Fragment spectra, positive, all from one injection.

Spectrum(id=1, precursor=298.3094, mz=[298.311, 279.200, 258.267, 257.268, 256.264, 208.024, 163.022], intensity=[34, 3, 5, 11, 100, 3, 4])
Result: Ion C19H40NO+, likely [M+H]+ of C19H39NO; structure open. A better scan would help confirm this. (p = 0.92). tR 10.8 min.
Fragment ions: 298.311: precursor | 256.264: C16H34NO+ (loss of C3H6)
Ranked candidates for C19H39NO [M+H]+: 0.30 Palmitoylisopropylamide, CCCCCCCCCCCCCCCC(=O)NC(C)C | 0.03 Hexadecanoic acid propylamide, CCCCCCCCCCCCCCCC(=O)NCCC | 0.67 none of these

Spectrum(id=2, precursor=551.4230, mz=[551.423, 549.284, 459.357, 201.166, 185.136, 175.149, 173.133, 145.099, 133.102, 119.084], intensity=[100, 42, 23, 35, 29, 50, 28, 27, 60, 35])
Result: Ion formula probably C40H55O+. (p = 0.57). tR 11.5 min.
Fragment ions: 551.423: precursor | 459.357: C33H47O+ (loss of C7H8) | 201.166: C15H21+ | 175.149: C13H19+ | 173.133: C13H17+ | 133.102: C10H13+ | 119.084: C9H11+

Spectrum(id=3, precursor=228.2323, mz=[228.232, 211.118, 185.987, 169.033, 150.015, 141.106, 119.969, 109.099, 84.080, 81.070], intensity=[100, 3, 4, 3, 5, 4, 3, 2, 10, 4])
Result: Ion formula C14H30NO+; adduct and structure open. A better scan would help confirm this. tR 9.6 min.

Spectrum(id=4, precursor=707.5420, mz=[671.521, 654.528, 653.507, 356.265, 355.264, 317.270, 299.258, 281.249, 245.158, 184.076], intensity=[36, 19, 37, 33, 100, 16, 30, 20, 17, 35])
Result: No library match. No confident formula. Precursor loses 2 H2O to 671.521, 3 H2O to 653.507. tR 9.2 min.

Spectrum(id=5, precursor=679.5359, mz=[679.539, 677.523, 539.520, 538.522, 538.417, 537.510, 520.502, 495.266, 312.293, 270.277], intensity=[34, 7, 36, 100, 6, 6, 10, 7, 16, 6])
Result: Tentatively the lipid PE-Cer 34:0;O3 (C36H75N2O7P, [M+H]+). A better scan would help confirm this. (p = 0.54). tR 11.2 min.
Fragment ions: 679.539: precursor | 538.522: C34H68NO3+ | 270.277: C17H36NO+

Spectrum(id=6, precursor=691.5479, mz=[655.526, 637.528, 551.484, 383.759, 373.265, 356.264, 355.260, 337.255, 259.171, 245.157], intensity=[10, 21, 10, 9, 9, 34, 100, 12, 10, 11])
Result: Ion formula probably C42H75O7+. A better scan would help confirm this. (p = 0.73). tR 11.4 min.
Fragment ions: 655.526: C42H71O5+ (loss of 2 H2O) | 355.260: C24H35O2+ | 259.171: C17H23O2+

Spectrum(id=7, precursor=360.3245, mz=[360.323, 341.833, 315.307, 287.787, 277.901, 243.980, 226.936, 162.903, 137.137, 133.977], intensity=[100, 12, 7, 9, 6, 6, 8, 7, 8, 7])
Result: Ion formula C22H43NNaO+; adduct and structure open. This ion alone may not settle the call. tR 11.6 min.

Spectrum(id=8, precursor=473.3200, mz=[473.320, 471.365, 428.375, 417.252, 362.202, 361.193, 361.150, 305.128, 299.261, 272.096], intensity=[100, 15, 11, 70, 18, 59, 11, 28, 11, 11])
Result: Ion C29H46O3P+, likely [M+H]+ of C29H45O3P; structure open. A better scan would help confirm this. (p = 0.87). tR 11.7 min.
Fragment ions: 473.320: precursor | 417.252: C25H38O3P+ (loss of C4H8) | 361.193: C21H30O3P+ | 305.128: C17H22O3P+
Ranked candidates for C29H45O3P [M+H]+: 0.22 CC(C)(C)c1ccc(OP(C)(=O)Oc2ccc(C(C)(C)C)cc2C(C)(C)C)c(C(C)(C)C)c1 | 0.12 bis(2,4-ditert-butylphenyl) methyl phosphite, COP(Oc1ccc(C(C)(C)C)cc1C(C)(C)C)Oc1ccc(C(C)(C)C)cc1C(C)(C)C | 0.10 Cc1cc(C(C)(C)C)c(OP(O)Oc2ccc(C(C)(C)C)cc2C(C)(C)C)c(C(C)(C)C)c1 | 0.56 none of these

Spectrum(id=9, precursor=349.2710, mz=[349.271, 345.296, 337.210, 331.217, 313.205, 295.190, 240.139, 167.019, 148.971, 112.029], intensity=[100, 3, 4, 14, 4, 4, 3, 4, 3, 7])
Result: Ion formula C20H38NaO3+; adduct and structure open. This ion alone may not settle the call. tR 9.6 min.

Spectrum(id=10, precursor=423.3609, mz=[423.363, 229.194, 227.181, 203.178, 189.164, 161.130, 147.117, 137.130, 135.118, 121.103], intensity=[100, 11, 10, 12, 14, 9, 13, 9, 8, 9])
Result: Ion formula probably C30H47O+. tR 9.3 min.

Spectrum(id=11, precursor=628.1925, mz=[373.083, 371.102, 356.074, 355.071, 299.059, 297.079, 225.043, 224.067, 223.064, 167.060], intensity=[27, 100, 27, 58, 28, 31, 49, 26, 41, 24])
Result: Ion formula probably C27H34NO16+. (p = 0.59). tR 11.4 min.
Fragment ions: 355.071: C8H19O15+ | 299.059: C9H15O11+

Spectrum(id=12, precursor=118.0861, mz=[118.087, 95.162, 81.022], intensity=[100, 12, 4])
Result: Ion formula probably C5H12NO2+. A better scan would help confirm this. tR 10.3 min.

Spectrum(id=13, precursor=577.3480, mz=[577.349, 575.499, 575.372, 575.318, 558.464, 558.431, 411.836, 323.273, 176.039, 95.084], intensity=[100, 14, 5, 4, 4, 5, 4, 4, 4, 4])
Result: Ion formula probably C34H50NaO6+. This ion alone may not settle the call. tR 11.0 min.

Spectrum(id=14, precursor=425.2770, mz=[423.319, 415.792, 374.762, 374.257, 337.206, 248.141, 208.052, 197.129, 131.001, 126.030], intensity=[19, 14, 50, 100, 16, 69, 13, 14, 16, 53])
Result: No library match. No confident formula. tR 9.1 min.

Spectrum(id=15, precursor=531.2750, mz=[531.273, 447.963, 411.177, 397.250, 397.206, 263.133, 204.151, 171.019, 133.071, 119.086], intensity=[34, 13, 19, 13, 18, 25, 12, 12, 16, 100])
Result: Ion formula probably C33H39O6+. This ion alone may not settle the call. tR 10.1 min.

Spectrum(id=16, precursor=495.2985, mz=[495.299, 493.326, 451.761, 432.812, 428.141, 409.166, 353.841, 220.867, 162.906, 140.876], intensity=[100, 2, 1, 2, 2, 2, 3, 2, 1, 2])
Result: Ion formula C29H45NaO3P+; adduct and structure open. This ion alone may not settle the call. tR 11.7 min.

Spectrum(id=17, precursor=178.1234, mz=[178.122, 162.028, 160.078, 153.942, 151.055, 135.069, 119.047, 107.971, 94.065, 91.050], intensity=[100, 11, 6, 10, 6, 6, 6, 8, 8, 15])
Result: Ion formula probably C11H16NO+. tR 11.3 min.

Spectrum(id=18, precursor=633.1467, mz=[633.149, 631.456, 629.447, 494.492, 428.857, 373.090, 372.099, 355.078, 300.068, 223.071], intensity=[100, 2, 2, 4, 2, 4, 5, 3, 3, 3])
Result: Ion formula probably C27H30NaO16+. This ion alone may not settle the call. tR 11.3 min.

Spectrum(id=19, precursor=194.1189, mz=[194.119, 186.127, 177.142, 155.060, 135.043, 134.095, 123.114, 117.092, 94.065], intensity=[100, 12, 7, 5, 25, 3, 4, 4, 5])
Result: Ion C11H16NO2+, likely [M+H]+ of C11H15NO2; structure open. A better scan would help confirm this. (p = 0.85). tR 9.3 min.
Fragment ions: 194.119: precursor | 135.043: C8H7O2+ (loss of C3H9N) | 117.092: C6H13O2+ (loss of C5H3N) | 94.065: C6H8N+
Ranked candidates for C11H15NO2 [M+H]+: 0.06 1,3-Benzodioxolylbutanamine, CCC(N)Cc1ccc2c(c1)OCO2 | 0.06 CNC(C)Cc1cccc(C(=O)O)c1 (in silico) | 0.88 none of these

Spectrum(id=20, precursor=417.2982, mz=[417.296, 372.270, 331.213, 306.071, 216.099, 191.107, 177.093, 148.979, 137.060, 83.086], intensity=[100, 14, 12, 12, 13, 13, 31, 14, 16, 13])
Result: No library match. No confident formula. Fragments with one fitting formula: 83.086 C6H11+. tR 10.4 min.

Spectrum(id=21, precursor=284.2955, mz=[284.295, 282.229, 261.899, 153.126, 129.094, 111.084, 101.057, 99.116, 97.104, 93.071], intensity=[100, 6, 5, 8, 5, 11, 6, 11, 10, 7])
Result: Ion formula probably C18H38NO+. tR 10.5 min.

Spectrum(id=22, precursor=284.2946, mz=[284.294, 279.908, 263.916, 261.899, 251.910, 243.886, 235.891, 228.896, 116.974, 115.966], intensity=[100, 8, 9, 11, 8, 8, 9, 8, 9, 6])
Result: Ion formula probably C18H38NO+. tR 11.5 min.

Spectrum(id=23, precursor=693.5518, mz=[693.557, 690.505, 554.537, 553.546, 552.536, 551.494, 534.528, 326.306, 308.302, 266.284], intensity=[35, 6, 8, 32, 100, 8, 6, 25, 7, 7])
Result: Likely the lipid PE-Cer 35:0;O3 (C37H77N2O7P, [M+H]+). (p = 0.85). tR 11.7 min.
Fragment ions: 693.557: precursor | 552.536: C35H70NO3+ | 534.528: C35H68NO2+ | 326.306: C20H40NO2+ | 266.284: C18H36N+

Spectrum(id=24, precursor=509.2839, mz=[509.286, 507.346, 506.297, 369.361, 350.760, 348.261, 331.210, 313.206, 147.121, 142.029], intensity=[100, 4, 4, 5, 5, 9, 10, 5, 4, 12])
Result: Ion formula probably C29H42NaO6+. This ion alone may not settle the call. tR 9.6 min.

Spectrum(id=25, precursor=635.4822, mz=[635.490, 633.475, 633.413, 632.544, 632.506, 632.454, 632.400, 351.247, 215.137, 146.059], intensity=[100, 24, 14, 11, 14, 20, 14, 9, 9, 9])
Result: Ion formula probably C36H68NaO7+. A better scan would help confirm this. tR 10.5 min.

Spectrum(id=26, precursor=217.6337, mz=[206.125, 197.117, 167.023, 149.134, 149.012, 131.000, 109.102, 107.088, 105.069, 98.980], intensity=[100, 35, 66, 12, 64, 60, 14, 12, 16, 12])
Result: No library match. No confident formula. tR 9.0 min.

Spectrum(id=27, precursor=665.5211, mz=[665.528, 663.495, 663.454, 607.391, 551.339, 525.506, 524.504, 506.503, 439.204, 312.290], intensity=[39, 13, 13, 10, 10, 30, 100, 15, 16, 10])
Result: Ion C35H74N2O7P+, likely [M+H]+ of C35H73N2O7P; structure open. A better scan would help confirm this. (p = 0.91). tR 10.9 min.
Fragment ions: 665.528: precursor | 524.504: C33H66NO3+ | 312.290: C19H38NO2+

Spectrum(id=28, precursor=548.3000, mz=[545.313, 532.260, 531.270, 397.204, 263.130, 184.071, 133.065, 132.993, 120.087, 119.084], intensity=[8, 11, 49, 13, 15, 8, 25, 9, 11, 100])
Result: Ion C33H42NO6+, likely [M+NH4]+ of C33H38O6; structure open. A better scan would help confirm this. (p = 0.83). tR 10.0 min.
Fragment ions: 531.270: C33H39O6+ (loss of NH3) | 133.065: C9H9O+ | 119.084: C9H11+

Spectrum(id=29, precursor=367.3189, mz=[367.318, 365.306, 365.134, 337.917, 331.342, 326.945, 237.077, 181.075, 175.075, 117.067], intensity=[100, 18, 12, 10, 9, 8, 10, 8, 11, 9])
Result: Ion formula probably C21H44NaO3+. A better scan would help confirm this. tR 11.2 min.

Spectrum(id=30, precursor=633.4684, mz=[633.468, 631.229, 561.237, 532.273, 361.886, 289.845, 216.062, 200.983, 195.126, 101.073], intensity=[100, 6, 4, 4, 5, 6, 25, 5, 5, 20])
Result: Ion formula probably C36H66NaO7+. This ion alone may not settle the call. tR 10.0 min.

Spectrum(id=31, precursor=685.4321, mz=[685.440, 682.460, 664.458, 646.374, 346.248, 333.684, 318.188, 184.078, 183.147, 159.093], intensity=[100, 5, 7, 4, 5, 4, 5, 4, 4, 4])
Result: Ion formula probably C42H63NaO4P+. This ion alone may not settle the call. tR 10.5 min.

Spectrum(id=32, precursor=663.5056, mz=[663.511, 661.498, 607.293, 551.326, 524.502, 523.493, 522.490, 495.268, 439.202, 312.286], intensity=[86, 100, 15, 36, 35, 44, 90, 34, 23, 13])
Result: Ion formula probably C35H72N2O7P+. A better scan would help confirm this. tR 11.1 min.

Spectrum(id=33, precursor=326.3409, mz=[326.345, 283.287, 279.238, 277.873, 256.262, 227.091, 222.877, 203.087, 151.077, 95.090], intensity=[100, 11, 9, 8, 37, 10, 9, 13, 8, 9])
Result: Ion formula C21H44NO+; adduct and structure open. A better scan would help confirm this. tR 11.2 min.

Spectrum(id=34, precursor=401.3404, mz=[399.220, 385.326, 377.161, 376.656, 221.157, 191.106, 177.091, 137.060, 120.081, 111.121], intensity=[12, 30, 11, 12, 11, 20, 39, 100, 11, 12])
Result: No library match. No confident formula. tR 10.2 min.

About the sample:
Species: Mus musculus
Mass spectrometer: maXis
Antibiotics: none
Extract: ethanol-water (9:1)
Strain: C57Bl/6
Time: 6 months
Treatment: normal chow diet
Material: feces
Health: NASH, HCC
Method: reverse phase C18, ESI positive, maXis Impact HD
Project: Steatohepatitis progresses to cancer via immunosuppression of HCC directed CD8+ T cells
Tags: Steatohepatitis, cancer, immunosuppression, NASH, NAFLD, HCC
